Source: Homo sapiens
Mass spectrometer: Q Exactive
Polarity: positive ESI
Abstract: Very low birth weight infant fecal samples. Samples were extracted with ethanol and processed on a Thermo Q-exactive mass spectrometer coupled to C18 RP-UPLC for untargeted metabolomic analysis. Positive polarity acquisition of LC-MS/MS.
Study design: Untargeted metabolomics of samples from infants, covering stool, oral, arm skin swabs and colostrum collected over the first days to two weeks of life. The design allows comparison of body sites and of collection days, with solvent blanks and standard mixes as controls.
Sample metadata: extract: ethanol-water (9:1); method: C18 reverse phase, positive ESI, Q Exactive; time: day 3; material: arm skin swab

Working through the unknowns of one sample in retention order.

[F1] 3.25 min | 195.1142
• (55.0548,2)
• (57.0704,5) "C4H9+"
• (67.0546,13) "C5H7+"
• (69.0702,4)
• (71.0494,1)
• (73.0286,1)
• (79.0545,6) "C6H7+"
• (81.0337,4)
• (81.0701,18) "C6H9+"
• (82.9895,100) "H4O3P+"
• (83.0493,2)
• (83.0857,3)
• (85.0650,2)
• (89.0599,5)
• (91.0543,5) "C7H7+"
• (93.0700,13) "C7H9+"
• (95.0492,2)
• (95.0856,8) "C7H11+"
• (97.0650,3)
• (107.0856,7) "C8H11+ (loss of H9O3P)"
• (109.1013,8) "C8H13+ (loss of H7O3P)"
• (111.0803,2)
• (113.9639,4)
• (117.0700,3)
• (121.0650,2)
• (121.1012,4)
• (131.0856,3)
• (131.9744,2)
• (133.1012,6)
• (135.0441,2)
• (135.0804,2)
• (135.1169,8)
• (137.0964,2)
• (149.1326,7)
• (159.1171,5)
• (177.1273,3)
ID: Tentative composition C8H20O3P+. This spectrum alone may not be enough to confirm it. (p = 0.81)

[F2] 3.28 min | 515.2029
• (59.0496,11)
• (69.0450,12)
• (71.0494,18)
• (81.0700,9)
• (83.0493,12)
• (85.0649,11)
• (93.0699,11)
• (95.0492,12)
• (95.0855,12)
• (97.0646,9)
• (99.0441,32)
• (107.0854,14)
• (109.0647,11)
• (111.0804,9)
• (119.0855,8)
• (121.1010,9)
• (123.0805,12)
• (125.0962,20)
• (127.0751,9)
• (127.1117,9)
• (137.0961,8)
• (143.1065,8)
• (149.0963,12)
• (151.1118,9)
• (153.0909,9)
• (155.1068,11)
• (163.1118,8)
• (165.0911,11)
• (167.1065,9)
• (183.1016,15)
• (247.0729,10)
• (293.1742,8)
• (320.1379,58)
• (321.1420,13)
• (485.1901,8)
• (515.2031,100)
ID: By mass alone: 121.1010 C9H13+, 119.0855 C9H11+, 107.0854 C8H11+, 95.0855 C7H11+, 93.0699 C7H9+, 81.0700 C6H9+, 69.0450 C3H5N2+, 59.0496 C3H7O+. Candidate ion formulas, none certain: C26H31N2O9+ 0.08.

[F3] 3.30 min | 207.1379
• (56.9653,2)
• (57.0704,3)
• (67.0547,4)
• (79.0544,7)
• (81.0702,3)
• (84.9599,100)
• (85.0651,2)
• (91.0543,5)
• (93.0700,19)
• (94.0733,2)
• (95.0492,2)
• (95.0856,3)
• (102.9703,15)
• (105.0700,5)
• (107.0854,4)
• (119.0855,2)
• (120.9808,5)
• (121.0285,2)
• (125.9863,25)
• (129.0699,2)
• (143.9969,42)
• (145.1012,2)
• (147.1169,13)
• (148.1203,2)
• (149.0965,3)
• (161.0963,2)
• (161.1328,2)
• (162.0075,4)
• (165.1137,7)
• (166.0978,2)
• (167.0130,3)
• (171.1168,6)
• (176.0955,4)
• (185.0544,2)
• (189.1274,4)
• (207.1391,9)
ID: Tentative composition C13H19O2+. May be an in-source fragment. Much of the strong signal is not assigned to this ion.
